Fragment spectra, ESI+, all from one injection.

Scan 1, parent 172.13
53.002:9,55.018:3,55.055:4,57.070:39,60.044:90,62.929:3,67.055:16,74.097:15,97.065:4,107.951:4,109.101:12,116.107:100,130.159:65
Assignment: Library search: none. No formula scored well. Small ions: 116.107 C6H14NO+, 74.097 C4H12N+. Retention time: 4.2 min.

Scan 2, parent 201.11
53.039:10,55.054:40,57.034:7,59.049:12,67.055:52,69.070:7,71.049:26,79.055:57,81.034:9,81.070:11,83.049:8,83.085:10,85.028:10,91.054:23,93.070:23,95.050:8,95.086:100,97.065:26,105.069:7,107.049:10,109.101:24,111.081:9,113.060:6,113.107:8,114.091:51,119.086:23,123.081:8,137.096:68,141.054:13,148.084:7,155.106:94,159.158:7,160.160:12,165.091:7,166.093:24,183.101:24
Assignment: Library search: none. No formula scored well. Small ions: 141.054 C7H9O3+, 137.096 C9H13O+, 83.085 C6H11+, 81.070 C6H9+, 59.049 C3H7O+. Retention time: 4.2 min.

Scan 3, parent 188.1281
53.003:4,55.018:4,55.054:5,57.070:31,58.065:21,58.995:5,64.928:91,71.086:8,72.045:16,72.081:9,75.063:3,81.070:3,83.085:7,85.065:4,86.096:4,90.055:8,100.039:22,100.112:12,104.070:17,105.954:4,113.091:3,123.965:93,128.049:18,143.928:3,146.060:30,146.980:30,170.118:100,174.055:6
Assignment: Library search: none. No formula scored well. Small ions: 170.118 C9H16NO2+, 104.070 C4H10NO2+, 100.039 C4H6NO2+, 90.055 C3H8NO2+, 83.085 C6H11+, 72.081 C4H10N+, 72.045 C3H6NO+, 71.086 C5H11+, 58.065 C3H8N+, 57.070 C4H9+. Retention time: 4.2 min.

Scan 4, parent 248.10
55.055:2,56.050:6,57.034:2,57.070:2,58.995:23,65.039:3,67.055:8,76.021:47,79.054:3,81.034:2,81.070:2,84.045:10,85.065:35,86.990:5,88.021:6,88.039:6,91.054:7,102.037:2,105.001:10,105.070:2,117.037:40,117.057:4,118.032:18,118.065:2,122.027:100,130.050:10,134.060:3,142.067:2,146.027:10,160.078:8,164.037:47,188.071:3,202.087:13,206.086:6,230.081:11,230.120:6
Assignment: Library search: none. No formula scored well. Small ions: 130.050 C5H8NO3+, 91.054 C7H7+, 88.039 C3H6NO2+, 85.065 C5H9O+, 84.045 C4H6NO+, 67.055 C5H7+, 56.050 C3H6N+. Retention time: 4.2 min.

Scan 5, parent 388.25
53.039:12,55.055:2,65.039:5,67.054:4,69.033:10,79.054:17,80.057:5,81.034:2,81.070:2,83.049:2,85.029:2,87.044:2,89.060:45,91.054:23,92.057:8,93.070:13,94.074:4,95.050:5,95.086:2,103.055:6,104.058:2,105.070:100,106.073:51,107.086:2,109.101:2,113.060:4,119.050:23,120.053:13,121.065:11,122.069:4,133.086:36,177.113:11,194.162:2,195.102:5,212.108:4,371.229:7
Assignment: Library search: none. No formula scored well. Small ions: 133.086 C6H13O3+, 121.065 C8H9O+, 105.070 C8H9+, 103.055 C8H7+, 95.050 C6H7O+, 93.070 C7H9+, 91.054 C7H7+, 89.060 C4H9O2+, 79.054 C6H7+, 69.033 C4H5O+, 65.039 C5H5+, 53.039 C4H5+. Often a marker: 133.086 (polyethylene glycol unit), 91.054 (benzyl or tropylium), 89.060 (polyethylene glycol unit); isomers are possible. Retention time: 4.2 min.

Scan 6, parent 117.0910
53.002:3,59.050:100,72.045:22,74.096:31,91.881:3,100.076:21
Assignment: The ion at 59.050 would be the monomer if this is a proton-bound dimer. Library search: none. No formula scored well. Small ions: 72.045 C3H6NO+, 59.050 C3H7O+. Retention time: 4.2 min.

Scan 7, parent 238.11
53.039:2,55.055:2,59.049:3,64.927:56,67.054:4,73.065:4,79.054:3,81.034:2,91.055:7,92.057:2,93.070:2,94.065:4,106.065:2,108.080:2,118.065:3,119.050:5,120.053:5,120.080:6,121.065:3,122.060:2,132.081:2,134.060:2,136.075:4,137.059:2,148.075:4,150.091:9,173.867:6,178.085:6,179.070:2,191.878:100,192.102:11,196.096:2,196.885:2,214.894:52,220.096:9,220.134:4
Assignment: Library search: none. No formula scored well. Small ions: 91.055 C7H7+. Retention time: 4.2 min.

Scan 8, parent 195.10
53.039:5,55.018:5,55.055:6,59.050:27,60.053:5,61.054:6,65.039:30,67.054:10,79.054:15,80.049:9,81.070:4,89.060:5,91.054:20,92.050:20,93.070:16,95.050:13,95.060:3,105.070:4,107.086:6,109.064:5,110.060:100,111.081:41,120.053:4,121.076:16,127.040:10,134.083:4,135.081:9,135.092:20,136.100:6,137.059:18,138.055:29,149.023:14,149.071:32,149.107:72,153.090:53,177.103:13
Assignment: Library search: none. No formula scored well. Small ions: 149.107 C9H13N2+, 138.055 C7H8NO2+, 135.092 C8H11N2+, 121.076 C7H9N2+, 107.086 C8H11+, 95.050 C6H7O+, 93.070 C7H9+, 91.054 C7H7+, 79.054 C6H7+, 67.054 C5H7+, 65.039 C5H5+, 59.050 C3H7O+, 55.055 C4H7+, 55.018 C3H3O+. Often a marker: 91.054 (benzyl or tropylium); isomers are possible. Retention time: 4.2 min.

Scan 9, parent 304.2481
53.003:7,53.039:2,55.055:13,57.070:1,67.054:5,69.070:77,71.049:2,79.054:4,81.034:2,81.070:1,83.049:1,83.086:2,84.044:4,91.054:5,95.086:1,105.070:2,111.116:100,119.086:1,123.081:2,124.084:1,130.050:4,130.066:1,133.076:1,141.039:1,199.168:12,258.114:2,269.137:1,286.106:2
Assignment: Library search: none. No formula scored well. Small ions: 69.070 C5H9+, 55.055 C4H7+. Retention time: 4.2 min.

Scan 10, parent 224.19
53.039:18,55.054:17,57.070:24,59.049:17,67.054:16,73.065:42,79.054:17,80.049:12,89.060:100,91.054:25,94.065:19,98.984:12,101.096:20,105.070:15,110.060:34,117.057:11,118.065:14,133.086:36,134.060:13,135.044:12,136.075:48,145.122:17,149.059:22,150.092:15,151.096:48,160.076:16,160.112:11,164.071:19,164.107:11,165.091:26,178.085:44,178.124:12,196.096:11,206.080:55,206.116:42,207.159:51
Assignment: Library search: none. No formula scored well. Retention time: 4.2 min.

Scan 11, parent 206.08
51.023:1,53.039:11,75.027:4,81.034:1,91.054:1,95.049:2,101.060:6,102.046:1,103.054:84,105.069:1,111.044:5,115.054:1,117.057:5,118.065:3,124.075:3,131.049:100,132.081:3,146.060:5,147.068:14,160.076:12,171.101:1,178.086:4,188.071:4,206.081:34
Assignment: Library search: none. No formula scored well. Small ions: 111.044 C6H7O2+, 101.060 C5H9O2+. Retention time: 4.2 min.

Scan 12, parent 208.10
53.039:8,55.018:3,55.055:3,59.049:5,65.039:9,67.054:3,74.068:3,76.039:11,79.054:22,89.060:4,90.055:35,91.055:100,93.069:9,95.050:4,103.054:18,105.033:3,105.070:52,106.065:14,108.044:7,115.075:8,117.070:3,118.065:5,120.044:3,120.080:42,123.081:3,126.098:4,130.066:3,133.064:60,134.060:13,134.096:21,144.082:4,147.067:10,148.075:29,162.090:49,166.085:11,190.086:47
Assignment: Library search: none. No formula scored well. Small ions: 115.075 C6H11O2+, 90.055 C3H8NO2+, 76.039 C2H6NO2+. Retention time: 4.2 min.

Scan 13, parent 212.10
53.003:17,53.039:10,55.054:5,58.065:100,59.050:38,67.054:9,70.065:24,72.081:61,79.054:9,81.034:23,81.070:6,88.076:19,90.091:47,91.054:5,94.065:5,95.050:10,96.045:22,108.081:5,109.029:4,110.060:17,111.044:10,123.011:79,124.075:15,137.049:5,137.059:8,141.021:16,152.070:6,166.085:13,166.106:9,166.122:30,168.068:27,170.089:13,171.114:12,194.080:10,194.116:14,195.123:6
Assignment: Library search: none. No formula scored well. Small ions: 90.091 C4H12NO+, 88.076 C4H10NO+, 72.081 C4H10N+, 70.065 C4H8N+, 58.065 C3H8N+, 53.039 C4H5+. Often a marker: 70.065 (proline immonium); isomers are possible. Retention time: 4.2 min.

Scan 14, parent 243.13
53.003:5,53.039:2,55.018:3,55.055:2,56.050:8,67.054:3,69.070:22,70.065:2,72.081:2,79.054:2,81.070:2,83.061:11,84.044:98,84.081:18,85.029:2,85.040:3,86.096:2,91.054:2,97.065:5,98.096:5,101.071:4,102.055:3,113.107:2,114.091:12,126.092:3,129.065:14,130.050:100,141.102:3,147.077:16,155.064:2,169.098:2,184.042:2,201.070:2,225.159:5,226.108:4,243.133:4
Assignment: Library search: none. No formula scored well. Small ions: 147.077 C5H11N2O3+, 114.091 C6H12NO+, 84.081 C5H10N+, 69.070 C5H9+, 56.050 C3H6N+. Often a marker: 84.081 (lysine or pipecolate immonium); isomers are possible. Retention time: 4.3 min.

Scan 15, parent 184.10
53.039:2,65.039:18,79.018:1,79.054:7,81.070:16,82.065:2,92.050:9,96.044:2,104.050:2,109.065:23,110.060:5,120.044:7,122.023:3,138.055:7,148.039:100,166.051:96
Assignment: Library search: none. No formula scored well. Retention time: 4.3 min.

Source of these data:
Organism or sample type: Homo sapiens
MS platform: Q Exactive
Study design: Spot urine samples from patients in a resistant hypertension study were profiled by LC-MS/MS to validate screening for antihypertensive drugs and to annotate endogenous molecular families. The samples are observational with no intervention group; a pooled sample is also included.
Extract: chloroform/methanol/water (1:3:1)
Smoking: Smoker
Method: pHILIC, Q Exactive, positive mode MS/MS
Material: urine
Clinical group: resistant hypertension patients
Project: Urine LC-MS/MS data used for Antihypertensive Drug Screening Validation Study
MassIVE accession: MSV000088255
